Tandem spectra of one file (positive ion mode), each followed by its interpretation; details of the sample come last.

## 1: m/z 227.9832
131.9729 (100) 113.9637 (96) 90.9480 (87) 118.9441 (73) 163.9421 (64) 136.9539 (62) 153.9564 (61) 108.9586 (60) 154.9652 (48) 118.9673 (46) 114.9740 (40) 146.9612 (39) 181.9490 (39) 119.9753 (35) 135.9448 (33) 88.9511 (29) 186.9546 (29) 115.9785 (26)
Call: Reads as inorganic or metal-containing ion. This scan alone may not settle the call. Estimated probability 0.78. RT = 611 s

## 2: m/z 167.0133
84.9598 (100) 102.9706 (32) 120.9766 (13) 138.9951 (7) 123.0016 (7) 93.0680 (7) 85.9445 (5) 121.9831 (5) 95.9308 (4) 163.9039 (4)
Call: Reads as inorganic or metal-containing ion. Estimated probability 0.80. RT = 618 s

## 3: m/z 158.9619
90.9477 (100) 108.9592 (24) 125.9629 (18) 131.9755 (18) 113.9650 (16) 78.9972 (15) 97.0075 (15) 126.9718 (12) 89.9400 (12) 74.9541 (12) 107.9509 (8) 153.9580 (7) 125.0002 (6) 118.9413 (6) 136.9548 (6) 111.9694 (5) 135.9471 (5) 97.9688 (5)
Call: Reads as inorganic or metal-containing ion. Estimated probability 0.80. RT = 617 s

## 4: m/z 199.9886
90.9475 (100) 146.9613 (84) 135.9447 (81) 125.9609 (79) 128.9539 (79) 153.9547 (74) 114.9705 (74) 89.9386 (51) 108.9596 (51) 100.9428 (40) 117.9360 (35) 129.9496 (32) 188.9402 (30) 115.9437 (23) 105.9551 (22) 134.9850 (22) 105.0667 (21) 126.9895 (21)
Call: Reads as inorganic or metal-containing ion. This scan alone may not settle the call. Estimated probability 0.78. RT = 625 s

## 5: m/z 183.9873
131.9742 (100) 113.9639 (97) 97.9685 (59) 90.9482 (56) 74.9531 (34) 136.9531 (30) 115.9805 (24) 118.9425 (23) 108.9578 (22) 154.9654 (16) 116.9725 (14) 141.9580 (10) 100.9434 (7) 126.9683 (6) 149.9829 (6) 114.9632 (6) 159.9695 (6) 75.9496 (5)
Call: Reads as inorganic or metal-containing ion. Estimated probability 0.80. RT = 629 s

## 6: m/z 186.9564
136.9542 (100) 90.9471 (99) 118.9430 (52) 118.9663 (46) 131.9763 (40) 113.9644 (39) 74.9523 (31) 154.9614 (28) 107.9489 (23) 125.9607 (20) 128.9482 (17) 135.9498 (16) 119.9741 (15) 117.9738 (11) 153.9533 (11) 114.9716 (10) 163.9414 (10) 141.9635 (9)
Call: Reads as inorganic or metal-containing ion. Estimated probability 0.80. RT = 619 s

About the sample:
Acquired on: maXis
Run type: blank
Title: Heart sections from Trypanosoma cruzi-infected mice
